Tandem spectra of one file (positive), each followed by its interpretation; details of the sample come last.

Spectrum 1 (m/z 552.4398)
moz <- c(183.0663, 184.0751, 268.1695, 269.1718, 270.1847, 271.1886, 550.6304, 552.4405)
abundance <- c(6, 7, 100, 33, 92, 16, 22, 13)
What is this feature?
Best ion formula, uncertain: C36H58NO3+. Retention time: 11.0 min.

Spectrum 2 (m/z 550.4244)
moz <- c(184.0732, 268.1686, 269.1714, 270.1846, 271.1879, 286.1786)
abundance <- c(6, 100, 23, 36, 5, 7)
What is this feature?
Best ion formula, uncertain: C36H56NO3+. Retention time: 11.0 min.

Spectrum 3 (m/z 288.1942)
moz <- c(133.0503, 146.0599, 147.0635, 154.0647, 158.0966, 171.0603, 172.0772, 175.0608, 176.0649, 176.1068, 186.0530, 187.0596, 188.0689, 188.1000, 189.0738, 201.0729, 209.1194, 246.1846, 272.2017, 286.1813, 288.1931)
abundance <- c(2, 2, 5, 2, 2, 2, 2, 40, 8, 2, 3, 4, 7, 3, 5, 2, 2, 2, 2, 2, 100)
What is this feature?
The ion is C18H26NO2+. A better scan would help confirm this. Retention time: 11.2 min.

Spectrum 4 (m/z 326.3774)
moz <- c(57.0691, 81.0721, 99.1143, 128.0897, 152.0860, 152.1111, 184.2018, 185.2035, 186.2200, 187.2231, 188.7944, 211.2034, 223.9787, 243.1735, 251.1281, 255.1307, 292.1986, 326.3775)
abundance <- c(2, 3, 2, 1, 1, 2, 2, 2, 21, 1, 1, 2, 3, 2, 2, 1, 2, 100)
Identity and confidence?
[M]+ of C22H48N; probably Didecyl-dimethylammonium, CCCCCCCCCC[N+](C)(C)CCCCCCCCCC or a near isomer. Retention time: 11.3 min.
Ranked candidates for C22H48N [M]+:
  Didecyl-dimethylammonium, CCCCCCCCCC[N+](C)(C)CCCCCCCCCC (0.34)
  none of these (0.66)

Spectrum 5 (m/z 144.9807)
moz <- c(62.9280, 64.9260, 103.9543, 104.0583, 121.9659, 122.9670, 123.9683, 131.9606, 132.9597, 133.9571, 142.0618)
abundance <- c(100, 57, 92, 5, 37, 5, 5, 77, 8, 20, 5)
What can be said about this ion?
Reads as inorganic or metal-containing ion. Retention time: 11.4 min.

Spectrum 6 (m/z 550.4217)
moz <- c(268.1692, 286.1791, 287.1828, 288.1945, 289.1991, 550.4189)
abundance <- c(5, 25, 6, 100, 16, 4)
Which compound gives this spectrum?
Candidate ion formulas, none certain: C29H61NO6P+ (score 0.60, explains 92%). Top candidate: [M+H]+ of C29H60NO6P. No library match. Retention time: 11.4 min.

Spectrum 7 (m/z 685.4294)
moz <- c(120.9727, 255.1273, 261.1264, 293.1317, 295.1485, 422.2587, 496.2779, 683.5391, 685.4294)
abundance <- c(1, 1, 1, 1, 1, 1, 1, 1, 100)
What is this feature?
Best ion formula, uncertain: C38H62NaO9+. A better scan would help confirm this. Retention time: 12.1 min.

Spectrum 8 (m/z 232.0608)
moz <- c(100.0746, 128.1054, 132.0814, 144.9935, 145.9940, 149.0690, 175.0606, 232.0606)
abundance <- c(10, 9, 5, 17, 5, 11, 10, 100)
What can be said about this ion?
The ion is C7H15NNaO4S+. A better scan would help confirm this. Retention time: 12.5 min.

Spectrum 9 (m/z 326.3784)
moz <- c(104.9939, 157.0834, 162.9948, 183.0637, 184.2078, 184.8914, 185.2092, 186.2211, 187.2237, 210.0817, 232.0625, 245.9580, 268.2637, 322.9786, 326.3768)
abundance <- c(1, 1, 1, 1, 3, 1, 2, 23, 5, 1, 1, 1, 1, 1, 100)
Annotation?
[M]+ of C22H48N; a weak lead is Didecyl-dimethylammonium, CCCCCCCCCC[N+](C)(C)CCCCCCCCCC or something close to it. Retention time: 12.5 min.
Ranked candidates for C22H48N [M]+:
  Didecyl-dimethylammonium, CCCCCCCCCC[N+](C)(C)CCCCCCCCCC (0.34)
  none of these (0.66)

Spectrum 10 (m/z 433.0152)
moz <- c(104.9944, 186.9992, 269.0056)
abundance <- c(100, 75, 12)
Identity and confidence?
Candidate ion formulas, none certain: C12H16N2NaO10P2+ (score 0.20, explains 100%). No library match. Retention time: 12.7 min.

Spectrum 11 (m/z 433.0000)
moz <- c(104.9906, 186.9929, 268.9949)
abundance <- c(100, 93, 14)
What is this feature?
Reads as salt cluster ion (C10H15O10Na6+). Retention time: 12.7 min.

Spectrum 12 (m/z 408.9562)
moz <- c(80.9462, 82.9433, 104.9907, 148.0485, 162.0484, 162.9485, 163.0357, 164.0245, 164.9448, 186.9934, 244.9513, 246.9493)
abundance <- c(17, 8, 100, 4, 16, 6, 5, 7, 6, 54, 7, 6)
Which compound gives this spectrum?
Reads as salt cluster ion (C8H12O8ClNa6+). Retention time: 12.8 min.

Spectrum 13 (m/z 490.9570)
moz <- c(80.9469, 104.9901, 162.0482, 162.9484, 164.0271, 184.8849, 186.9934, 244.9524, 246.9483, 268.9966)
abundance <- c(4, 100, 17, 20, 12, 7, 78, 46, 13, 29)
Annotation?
Reads as salt cluster ion (C10H15O10ClNa7+). Retention time: 12.8 min.

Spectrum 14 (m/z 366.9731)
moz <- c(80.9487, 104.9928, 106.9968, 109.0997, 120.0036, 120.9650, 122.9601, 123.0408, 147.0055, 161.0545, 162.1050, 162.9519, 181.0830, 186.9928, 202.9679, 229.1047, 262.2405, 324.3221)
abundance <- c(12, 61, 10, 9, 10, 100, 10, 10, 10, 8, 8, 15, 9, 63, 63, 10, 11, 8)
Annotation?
Reads as salt cluster ion (C6H12O10PNa4+). Retention time: 12.8 min.

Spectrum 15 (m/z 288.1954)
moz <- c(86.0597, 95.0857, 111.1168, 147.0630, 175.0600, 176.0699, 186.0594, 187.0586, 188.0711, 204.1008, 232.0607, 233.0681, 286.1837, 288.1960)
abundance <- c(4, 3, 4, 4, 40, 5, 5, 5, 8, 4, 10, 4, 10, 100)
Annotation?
Assigned ions: 204.1008 C12H14NO2+, 176.0699 C10H10NO2+, 86.0597 C4H8NO+. Best ion formula, uncertain: C18H26NO2+. Retention time: 12.9 min.

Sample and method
Organism or sample type: Pseudomonas aeruginosa
Instrument: impact
Sample: strain: PAO1; medium: ASMDM artificial sputum medium; setting: static 24-well plate, 37 C; time: 72 h; porcine gastric mucin % w/v: 1
Study: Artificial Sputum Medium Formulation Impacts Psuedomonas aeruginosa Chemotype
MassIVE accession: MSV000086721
